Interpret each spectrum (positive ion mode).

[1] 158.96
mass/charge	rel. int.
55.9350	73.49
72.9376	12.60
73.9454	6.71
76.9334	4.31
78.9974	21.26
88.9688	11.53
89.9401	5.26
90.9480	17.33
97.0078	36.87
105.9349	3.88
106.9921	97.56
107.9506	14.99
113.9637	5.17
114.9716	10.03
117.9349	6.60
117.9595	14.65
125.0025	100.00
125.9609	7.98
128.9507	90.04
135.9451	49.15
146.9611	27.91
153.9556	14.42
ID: Likely inorganic or metal-containing ion. Eluted at 168 s.

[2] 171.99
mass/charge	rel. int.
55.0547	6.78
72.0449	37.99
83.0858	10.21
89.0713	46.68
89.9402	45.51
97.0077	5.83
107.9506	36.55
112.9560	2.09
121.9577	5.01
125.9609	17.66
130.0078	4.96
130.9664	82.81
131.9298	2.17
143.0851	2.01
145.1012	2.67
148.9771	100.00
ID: Likely inorganic or metal-containing ion. Eluted at 168 s.

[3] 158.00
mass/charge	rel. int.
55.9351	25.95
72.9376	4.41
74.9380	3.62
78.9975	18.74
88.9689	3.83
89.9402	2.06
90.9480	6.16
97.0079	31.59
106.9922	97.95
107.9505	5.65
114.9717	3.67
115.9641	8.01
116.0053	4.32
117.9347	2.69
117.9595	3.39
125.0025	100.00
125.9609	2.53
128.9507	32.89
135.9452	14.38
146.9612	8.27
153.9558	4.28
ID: Likely inorganic or metal-containing ion. Eluted at 157 s.

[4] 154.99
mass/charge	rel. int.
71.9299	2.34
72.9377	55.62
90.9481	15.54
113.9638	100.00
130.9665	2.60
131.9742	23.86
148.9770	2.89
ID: Likely inorganic or metal-containing ion. Eluted at 162 s.

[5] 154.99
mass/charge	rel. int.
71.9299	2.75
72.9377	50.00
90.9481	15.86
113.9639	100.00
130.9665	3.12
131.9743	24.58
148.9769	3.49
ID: Likely inorganic or metal-containing ion. Eluted at 170 s.

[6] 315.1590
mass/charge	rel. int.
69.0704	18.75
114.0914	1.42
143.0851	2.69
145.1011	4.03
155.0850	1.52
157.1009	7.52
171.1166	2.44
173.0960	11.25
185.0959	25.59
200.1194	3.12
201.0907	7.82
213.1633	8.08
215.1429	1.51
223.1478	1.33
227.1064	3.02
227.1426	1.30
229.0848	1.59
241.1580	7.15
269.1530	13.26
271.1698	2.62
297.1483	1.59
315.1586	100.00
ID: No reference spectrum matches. No formula scored well. By mass alone: 171.1166 C13H15+, 157.1009 C12H13+, 145.1011 C11H13+, 114.0914 C6H12NO+, 69.0704 C5H9+. Eluted at 167 s.

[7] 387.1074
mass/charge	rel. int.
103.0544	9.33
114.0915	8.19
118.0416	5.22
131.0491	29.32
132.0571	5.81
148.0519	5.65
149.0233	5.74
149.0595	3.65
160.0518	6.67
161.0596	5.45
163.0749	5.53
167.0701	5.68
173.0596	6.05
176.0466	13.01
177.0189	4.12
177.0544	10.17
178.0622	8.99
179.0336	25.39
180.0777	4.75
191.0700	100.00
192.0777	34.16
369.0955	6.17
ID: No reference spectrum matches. No formula scored well. By mass alone: 114.0915 C6H12NO+, 103.0544 C8H7+. Eluted at 168 s.

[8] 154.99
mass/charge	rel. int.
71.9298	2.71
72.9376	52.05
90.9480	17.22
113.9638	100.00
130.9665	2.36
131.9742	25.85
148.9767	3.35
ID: Likely inorganic or metal-containing ion. Eluted at 166 s.

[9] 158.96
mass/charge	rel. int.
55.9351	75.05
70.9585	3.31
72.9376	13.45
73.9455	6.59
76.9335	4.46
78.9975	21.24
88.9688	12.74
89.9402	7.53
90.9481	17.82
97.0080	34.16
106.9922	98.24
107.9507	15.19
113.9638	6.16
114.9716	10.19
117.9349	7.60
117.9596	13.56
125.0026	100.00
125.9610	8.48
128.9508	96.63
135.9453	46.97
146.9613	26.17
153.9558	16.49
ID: Likely inorganic or metal-containing ion. Eluted at 161 s.

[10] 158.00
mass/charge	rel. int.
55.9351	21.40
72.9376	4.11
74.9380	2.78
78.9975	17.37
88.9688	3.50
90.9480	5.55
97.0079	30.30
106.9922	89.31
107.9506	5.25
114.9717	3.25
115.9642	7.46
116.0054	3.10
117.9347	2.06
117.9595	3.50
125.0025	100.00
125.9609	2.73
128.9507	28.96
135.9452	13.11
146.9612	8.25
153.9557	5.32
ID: Likely inorganic or metal-containing ion. Eluted at 168 s.

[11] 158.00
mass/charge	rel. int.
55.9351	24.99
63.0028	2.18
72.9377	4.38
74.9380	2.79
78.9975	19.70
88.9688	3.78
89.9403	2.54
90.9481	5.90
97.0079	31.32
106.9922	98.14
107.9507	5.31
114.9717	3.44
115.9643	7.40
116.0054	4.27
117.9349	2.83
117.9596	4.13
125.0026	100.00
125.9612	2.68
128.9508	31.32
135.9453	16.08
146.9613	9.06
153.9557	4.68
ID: Likely inorganic or metal-containing ion. Eluted at 161 s.

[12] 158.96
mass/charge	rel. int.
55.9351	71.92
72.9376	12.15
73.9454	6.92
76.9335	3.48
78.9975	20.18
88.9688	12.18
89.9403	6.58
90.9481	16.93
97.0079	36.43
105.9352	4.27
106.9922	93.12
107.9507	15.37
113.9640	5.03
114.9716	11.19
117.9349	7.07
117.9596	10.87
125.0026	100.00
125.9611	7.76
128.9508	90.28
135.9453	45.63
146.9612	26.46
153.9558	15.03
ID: Likely inorganic or metal-containing ion. Eluted at 164 s.

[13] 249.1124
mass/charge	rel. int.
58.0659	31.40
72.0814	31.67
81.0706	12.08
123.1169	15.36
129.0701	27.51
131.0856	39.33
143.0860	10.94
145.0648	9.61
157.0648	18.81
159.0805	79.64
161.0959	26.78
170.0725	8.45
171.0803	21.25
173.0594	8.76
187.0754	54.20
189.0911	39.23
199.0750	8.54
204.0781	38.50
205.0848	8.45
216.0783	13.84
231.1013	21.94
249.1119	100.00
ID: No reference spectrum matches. No formula scored well. By mass alone: 143.0860 C11H11+, 131.0856 C10H11+, 129.0701 C10H9+, 123.1169 C9H15+, 81.0706 C6H9+, 72.0814 C4H10N+, 58.0659 C3H8N+. Eluted at 164 s.

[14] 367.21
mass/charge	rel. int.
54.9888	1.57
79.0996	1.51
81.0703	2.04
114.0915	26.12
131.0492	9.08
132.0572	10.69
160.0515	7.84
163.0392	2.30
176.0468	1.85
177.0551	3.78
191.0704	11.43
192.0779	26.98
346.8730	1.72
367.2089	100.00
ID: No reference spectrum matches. No formula scored well. By mass alone: 114.0915 C6H12NO+, 81.0703 C6H9+. Eluted at 171 s.

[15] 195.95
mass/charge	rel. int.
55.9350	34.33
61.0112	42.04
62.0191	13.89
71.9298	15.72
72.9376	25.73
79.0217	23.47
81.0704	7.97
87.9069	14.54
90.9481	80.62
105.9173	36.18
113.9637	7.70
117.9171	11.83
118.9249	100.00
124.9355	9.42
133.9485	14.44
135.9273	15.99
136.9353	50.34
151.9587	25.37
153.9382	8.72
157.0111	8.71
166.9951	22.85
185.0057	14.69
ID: Likely inorganic or metal-containing ion. Eluted at 167 s.

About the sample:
Organism: Euphorbiaceae
Instrument: Q-Exactive Plus
Preparation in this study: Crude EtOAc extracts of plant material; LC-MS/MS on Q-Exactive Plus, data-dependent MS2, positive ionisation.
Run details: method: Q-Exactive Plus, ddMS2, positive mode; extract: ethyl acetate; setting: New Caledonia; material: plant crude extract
Project: New Caledonian Euphorbiaceae part2
